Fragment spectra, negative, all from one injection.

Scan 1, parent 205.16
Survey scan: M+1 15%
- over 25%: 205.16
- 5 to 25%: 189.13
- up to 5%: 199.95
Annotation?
C14H21O-; most likely C14H22O as [M-H]-. No structure assigned. Class: Benzene and substituted derivatives. A better scan would help confirm this. RT 8.2 min.
Ranked candidates for C14H22O [M-H]-: 2,4-di-tert-Butylphenol, CC(C)(C)c1ccc(O)c(C(C)(C)C)c1 (48%); 2,6-Di-tert-butylphenol, CC(C)(C)c1cccc(C(C)(C)C)c1O (8%); 2,5-Di-tert-butylphenol, CC(C)(C)c1ccc(C(C)(C)C)c(O)c1 (6%); something else (38%)

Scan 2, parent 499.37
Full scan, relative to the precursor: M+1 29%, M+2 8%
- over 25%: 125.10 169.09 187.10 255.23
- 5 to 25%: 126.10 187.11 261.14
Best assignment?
Tentative composition C28H51O7-. RT 9.3 min.

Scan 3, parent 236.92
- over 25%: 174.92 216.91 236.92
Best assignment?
Reads as inorganic or metal-containing ion. A better scan would help confirm this. RT 11.6 min.

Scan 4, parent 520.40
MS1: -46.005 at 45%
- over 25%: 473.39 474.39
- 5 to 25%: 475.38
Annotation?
Ion formula C28H55O8-; adduct and structure open. The selected precursor is its M+1 isotope peak. RT 10.5 min.

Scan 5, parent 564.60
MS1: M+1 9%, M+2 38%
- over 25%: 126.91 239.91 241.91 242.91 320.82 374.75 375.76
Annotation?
Reads as inorganic or metal-containing ion. A better scan would help confirm this. RT 6.9 min.

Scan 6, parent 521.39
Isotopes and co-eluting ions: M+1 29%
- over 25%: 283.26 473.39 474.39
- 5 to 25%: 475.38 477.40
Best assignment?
Tentative composition C28H55O8-. The selected precursor is its M+2 isotope peak. RT 10.0 min.

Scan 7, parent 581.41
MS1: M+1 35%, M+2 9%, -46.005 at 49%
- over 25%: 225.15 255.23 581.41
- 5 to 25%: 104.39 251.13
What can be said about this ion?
Tentative composition C33H57O8-. A better scan would help confirm this. RT 10.0 min.

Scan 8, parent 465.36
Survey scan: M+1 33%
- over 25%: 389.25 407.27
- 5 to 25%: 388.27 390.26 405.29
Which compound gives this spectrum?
Ion formula C28H49O5-; adduct and structure open. This ion alone may not settle the call. RT 9.5 min.

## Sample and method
Organism: Asparagopsis taxiformis
Instrument: Bruker timsTOF
Preparation in this study: Freeze-dried biomass extracted with DCM:MeOH 2:1, fractionated by VLC (B', D', F', H', I'); Kinetex C18 reversed phase, water/acetonitrile with formic acid gradient, timsTOF Pro 2, negative ESI, DDA.
This injection: sampling year: 2023; material: gametophyte thalli; time: Spring; temp: 22
Project: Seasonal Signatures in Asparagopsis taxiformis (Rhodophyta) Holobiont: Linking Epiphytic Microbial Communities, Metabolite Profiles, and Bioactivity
